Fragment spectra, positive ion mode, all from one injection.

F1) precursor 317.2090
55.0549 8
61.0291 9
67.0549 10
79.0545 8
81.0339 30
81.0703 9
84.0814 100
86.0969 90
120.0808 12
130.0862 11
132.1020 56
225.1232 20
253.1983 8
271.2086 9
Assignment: By mass alone: 86.0969 C5H12N+, 84.0814 C5H10N+, 81.0703 C6H9+, 79.0545 C6H7+, 67.0549 C5H7+, 61.0291 C2H5O2+, 55.0549 C4H7+. Possible markers: 86.0969 (leucine or isoleucine immonium), 84.0814 (lysine or pipecolate immonium). Retention time: 217 s.

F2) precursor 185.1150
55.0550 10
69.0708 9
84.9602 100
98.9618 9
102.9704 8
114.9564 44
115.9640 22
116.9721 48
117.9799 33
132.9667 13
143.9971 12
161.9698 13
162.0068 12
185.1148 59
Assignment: Likely inorganic or metal-containing ion. A better scan would help confirm this. Estimated probability 0.78. Retention time: 218 s.

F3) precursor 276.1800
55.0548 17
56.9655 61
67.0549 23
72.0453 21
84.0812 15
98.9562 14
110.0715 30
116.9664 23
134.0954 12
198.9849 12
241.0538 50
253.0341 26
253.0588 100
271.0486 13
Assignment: By mass alone: 84.0812 C5H10N+, 72.0453 C3H6NO+, 67.0549 C5H7+, 55.0548 C4H7+. Retention time: 219 s.

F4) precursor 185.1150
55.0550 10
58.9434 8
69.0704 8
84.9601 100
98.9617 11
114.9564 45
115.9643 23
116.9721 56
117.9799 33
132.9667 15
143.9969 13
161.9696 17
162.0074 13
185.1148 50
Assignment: Likely inorganic or metal-containing ion. A better scan would help confirm this. Estimated probability 0.78. Retention time: 219 s.

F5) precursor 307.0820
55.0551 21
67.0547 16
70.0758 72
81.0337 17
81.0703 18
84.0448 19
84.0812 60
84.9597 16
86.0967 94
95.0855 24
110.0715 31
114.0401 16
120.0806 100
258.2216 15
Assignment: By mass alone: 95.0855 C7H11+, 86.0967 C5H12N+, 84.0812 C5H10N+, 84.0448 C4H6NO+, 81.0703 C6H9+, 67.0547 C5H7+, 55.0551 C4H7+. Possible markers: 86.0967 (leucine or isoleucine immonium), 84.0812 (lysine or pipecolate immonium), 84.0448 (glutamate or glutamine fragment). Retention time: 220 s.

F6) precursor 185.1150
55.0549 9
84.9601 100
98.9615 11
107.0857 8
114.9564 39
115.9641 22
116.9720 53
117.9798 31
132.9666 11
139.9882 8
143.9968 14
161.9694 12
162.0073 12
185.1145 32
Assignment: Likely inorganic or metal-containing ion. A better scan would help confirm this. Estimated probability 0.78. Retention time: 221 s.

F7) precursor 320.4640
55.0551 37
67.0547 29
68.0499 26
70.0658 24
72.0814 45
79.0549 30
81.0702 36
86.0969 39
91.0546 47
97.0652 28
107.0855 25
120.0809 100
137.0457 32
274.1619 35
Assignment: By mass alone: 120.0809 C8H10N+, 91.0546 C7H7+, 86.0969 C5H12N+, 81.0702 C6H9+, 79.0549 C6H7+, 72.0814 C4H10N+, 70.0658 C4H8N+, 68.0499 C4H6N+, 67.0547 C5H7+, 55.0551 C4H7+. Possible markers: 120.0809 (phenylalanine immonium), 91.0546 (benzyl or tropylium), 70.0658 (proline immonium). Retention time: 221 s.

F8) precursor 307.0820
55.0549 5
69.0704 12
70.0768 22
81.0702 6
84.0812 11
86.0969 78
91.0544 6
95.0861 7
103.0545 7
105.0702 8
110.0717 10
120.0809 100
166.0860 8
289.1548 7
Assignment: Ion formula probably C16H11N4O3+. The call may need more than this one scan. Retention time: 222 s.

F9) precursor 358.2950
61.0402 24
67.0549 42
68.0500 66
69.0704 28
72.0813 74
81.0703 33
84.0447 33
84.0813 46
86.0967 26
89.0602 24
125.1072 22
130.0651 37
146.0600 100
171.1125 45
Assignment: Ion formula probably C20H40NO4+. Estimated probability 0.57. Retention time: 222 s.
Annotated peaks: 67.0549: C5H7+ | 68.0500: C4H6N+ | 69.0704: C5H9+ | 72.0813: C4H10N+ | 81.0703: C6H9+ | 84.0447: C4H6NO+ | 84.0813: C5H10N+ | 86.0967: C5H12N+ | 130.0651: C9H8N+

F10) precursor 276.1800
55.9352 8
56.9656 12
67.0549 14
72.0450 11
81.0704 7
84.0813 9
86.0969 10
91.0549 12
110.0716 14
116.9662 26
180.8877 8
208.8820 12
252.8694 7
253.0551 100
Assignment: Ion formula probably C13H26NO5+. The call may need more than this one scan. Some main peaks are unassigned, so the spectrum may be mixed. Retention time: 222 s.

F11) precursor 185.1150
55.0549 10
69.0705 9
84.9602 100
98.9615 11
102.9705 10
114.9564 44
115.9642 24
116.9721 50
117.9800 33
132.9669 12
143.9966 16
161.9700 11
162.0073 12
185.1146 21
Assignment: Likely inorganic or metal-containing ion. A better scan would help confirm this. Estimated probability 0.78. Retention time: 222 s.

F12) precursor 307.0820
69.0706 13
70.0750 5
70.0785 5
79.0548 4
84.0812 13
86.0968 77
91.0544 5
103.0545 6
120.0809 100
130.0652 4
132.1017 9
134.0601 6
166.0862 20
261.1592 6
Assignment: Ion formula probably C16H11N4O3+. The call may need more than this one scan. Retention time: 223 s.

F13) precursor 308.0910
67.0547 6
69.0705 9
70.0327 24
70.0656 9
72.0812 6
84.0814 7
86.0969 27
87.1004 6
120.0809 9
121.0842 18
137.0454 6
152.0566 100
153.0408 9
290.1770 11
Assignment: Ranked ion formulas (unconfirmed): C10H18N3O6S+ (score 0.13, explains 75%). By mass alone: 120.0809 C8H10N+, 86.0969 C5H12N+, 84.0814 C5H10N+, 72.0812 C4H10N+, 70.0656 C4H8N+, 69.0705 C5H9+, 67.0547 C5H7+. Possible markers: 86.0969 (leucine or isoleucine immonium). Retention time: 223 s.

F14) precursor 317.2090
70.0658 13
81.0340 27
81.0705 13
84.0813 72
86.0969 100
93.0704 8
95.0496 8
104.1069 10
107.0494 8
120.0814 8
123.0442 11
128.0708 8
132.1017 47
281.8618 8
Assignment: By mass alone: 104.1069 C5H14NO+, 93.0704 C7H9+, 86.0969 C5H12N+, 84.0813 C5H10N+, 81.0705 C6H9+, 70.0658 C4H8N+. Possible markers: 86.0969 (leucine or isoleucine immonium), 84.0813 (lysine or pipecolate immonium). Retention time: 223 s.

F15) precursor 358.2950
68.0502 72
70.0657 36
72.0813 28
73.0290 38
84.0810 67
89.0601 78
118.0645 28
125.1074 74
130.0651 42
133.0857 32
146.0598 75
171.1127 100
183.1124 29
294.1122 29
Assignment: Ion formula probably C20H40NO4+. A better scan would help confirm this. Estimated probability 0.79. Retention time: 224 s.
Annotated peaks: 68.0502: C4H6N+ | 70.0657: C4H8N+ | 72.0813: C4H10N+ | 73.0290: C3H5O2+ | 84.0810: C5H10N+ | 118.0645: C8H8N+ | 130.0651: C9H8N+

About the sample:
Sample origin: Papio
Acquired on: Q Exactive
Preparation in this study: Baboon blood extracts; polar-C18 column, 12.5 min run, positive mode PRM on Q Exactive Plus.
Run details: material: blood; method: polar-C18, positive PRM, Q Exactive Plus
Project: Massive UTEP BB Pos PRM 04192019
MassIVE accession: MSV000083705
